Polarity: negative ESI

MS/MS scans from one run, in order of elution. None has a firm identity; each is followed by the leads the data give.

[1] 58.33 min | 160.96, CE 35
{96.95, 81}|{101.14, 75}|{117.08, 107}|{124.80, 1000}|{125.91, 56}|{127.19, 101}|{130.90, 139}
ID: Tentative composition C6H3Cl2O-. This spectrum alone may not be enough to confirm it.

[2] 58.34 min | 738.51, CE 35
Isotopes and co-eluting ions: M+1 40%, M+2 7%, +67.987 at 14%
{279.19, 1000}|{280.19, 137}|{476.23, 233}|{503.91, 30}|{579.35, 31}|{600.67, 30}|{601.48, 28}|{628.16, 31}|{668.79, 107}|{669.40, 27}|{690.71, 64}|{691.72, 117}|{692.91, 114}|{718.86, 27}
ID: Tentative composition C41H73NO8P-. This spectrum alone may not be enough to confirm it.

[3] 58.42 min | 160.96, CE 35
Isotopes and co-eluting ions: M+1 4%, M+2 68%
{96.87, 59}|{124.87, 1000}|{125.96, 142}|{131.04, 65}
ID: Tentative composition C6H3Cl2O-. This spectrum alone may not be enough to confirm it.

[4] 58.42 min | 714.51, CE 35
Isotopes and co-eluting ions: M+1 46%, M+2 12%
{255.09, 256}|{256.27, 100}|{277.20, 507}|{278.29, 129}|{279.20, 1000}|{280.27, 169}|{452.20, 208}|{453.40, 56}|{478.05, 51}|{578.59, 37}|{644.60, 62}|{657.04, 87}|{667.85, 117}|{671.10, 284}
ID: Tentative composition C39H73NO8P-. This spectrum alone may not be enough to confirm it.

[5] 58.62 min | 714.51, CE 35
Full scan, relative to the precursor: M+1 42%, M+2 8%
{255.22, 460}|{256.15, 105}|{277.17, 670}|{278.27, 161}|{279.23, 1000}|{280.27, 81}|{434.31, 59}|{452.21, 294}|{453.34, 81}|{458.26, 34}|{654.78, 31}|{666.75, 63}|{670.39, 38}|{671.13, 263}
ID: Tentative composition C39H73NO8P-. This spectrum alone may not be enough to confirm it.

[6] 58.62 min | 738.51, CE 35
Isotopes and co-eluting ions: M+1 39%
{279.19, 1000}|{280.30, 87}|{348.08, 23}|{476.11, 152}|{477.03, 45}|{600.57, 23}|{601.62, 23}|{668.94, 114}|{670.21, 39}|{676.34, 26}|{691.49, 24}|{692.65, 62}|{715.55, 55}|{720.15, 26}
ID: Tentative composition C41H73NO8P-. This spectrum alone may not be enough to confirm it.

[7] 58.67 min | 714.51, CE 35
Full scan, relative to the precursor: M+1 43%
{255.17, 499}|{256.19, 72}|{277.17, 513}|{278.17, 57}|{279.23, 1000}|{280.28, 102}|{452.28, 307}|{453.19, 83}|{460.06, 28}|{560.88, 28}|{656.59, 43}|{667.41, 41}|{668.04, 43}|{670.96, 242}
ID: Tentative composition C39H73NO8P-. This spectrum alone may not be enough to confirm it.

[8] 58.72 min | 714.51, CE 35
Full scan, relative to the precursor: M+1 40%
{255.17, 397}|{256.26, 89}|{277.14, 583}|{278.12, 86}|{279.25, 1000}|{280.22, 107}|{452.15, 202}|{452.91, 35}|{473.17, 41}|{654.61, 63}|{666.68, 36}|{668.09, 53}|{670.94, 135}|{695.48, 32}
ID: Tentative composition C39H73NO8P-. This spectrum alone may not be enough to confirm it.

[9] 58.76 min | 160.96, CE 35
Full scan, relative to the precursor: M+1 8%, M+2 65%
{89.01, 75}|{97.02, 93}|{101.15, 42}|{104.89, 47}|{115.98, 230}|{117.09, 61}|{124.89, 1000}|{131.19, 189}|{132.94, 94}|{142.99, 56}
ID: Tentative composition C6H3Cl2O-. This spectrum alone may not be enough to confirm it.

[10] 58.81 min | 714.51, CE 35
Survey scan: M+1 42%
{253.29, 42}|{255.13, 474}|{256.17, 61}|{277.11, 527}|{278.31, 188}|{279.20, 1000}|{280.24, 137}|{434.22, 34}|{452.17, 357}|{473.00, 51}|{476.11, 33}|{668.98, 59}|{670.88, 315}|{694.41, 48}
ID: Tentative composition C39H73NO8P-. This spectrum alone may not be enough to confirm it.

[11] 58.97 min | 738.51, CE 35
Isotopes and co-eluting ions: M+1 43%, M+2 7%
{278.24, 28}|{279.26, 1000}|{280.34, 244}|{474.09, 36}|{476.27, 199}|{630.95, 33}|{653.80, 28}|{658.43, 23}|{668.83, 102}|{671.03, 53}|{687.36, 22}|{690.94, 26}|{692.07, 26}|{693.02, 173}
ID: Tentative composition C41H73NO8P-. This spectrum alone may not be enough to confirm it.

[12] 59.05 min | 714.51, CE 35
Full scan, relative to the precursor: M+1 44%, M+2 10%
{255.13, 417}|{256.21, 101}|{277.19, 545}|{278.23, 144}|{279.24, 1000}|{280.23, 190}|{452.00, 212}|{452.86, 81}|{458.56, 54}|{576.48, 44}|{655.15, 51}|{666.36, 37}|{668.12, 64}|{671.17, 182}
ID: Tentative composition C39H73NO8P-. This spectrum alone may not be enough to confirm it.

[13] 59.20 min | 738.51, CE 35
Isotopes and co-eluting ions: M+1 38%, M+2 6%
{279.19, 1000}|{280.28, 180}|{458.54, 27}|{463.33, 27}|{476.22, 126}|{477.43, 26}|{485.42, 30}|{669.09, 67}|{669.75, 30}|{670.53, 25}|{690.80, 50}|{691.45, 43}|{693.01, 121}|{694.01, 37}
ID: Tentative composition C41H73NO8P-. This spectrum alone may not be enough to confirm it.

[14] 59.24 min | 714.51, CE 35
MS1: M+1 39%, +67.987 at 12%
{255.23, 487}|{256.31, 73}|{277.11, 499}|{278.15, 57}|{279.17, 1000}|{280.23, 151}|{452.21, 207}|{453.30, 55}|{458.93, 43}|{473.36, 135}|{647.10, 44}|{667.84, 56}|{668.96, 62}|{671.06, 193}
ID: Tentative composition C39H73NO8P-. This spectrum alone may not be enough to confirm it.

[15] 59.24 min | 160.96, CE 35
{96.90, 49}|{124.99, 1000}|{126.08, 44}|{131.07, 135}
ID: Tentative composition C6H3Cl2O-. This spectrum alone may not be enough to confirm it.

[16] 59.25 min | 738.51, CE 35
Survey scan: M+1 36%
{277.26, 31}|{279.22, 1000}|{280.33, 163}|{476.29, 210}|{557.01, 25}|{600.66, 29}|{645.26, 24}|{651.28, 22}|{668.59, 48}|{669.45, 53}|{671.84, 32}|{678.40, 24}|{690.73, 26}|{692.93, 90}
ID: Tentative composition C41H73NO8P-. This spectrum alone may not be enough to confirm it.

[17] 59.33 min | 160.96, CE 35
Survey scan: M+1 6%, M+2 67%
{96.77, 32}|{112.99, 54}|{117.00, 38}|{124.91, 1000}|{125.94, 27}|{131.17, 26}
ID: Tentative composition C6H3Cl2O-. This spectrum alone may not be enough to confirm it.

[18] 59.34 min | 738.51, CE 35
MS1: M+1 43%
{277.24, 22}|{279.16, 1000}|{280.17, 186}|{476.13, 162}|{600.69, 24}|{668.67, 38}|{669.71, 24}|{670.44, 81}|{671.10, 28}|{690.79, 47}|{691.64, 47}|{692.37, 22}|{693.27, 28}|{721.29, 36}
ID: Tentative composition C41H73NO8P-. This spectrum alone may not be enough to confirm it.

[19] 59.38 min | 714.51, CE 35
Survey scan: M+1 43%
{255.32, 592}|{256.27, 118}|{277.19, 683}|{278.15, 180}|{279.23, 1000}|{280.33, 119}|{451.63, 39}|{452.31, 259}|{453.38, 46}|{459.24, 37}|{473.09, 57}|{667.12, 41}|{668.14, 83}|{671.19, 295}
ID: Tentative composition C39H73NO8P-. This spectrum alone may not be enough to confirm it.

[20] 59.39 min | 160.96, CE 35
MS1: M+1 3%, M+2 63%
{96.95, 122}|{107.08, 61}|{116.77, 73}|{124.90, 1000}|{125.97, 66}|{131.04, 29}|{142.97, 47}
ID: Tentative composition C6H3Cl2O-. This spectrum alone may not be enough to confirm it.

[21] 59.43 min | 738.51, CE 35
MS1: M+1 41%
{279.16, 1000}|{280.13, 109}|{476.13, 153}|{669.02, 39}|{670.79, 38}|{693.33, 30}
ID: Tentative composition C41H73NO8P-. This spectrum alone may not be enough to confirm it.

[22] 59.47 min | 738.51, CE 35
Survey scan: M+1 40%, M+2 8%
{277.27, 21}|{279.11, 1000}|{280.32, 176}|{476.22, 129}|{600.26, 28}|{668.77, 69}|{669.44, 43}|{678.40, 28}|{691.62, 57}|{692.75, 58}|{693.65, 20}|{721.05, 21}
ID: Tentative composition C41H73NO8P-. This spectrum alone may not be enough to confirm it.

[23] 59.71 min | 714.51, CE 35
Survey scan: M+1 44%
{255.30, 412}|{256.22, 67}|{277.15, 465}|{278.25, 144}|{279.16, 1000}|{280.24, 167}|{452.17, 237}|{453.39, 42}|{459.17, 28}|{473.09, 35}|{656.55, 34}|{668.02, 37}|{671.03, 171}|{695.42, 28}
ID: Tentative composition C39H73NO8P-. This spectrum alone may not be enough to confirm it.

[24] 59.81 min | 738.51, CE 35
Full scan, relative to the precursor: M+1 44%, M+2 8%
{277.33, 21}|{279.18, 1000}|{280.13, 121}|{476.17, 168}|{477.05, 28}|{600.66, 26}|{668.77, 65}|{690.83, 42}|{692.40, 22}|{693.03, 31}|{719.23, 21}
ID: Tentative composition C41H73NO8P-. This spectrum alone may not be enough to confirm it.

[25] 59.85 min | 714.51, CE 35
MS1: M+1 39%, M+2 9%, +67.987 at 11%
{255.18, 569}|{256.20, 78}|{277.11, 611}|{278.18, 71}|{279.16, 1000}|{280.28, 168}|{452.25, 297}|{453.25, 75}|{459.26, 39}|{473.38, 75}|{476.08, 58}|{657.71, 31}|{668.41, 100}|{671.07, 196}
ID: Tentative composition C39H73NO8P-. This spectrum alone may not be enough to confirm it.

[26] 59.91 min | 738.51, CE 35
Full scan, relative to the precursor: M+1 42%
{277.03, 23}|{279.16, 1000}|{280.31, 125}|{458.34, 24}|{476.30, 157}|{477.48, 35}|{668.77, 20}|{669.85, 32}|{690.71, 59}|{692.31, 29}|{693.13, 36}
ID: Tentative composition C41H73NO8P-. This spectrum alone may not be enough to confirm it.

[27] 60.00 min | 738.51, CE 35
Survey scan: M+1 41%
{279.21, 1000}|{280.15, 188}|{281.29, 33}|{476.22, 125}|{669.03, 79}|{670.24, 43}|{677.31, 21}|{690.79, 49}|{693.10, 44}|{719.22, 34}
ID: Tentative composition C41H73NO8P-. This spectrum alone may not be enough to confirm it.

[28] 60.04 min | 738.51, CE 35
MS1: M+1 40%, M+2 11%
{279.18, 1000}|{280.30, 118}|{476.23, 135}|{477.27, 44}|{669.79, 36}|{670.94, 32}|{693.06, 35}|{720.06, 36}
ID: Tentative composition C41H73NO8P-. This spectrum alone may not be enough to confirm it.

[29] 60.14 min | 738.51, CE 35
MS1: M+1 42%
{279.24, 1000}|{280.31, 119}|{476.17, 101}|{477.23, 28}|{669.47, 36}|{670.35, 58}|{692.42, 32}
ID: Tentative composition C41H73NO8P-. This spectrum alone may not be enough to confirm it.
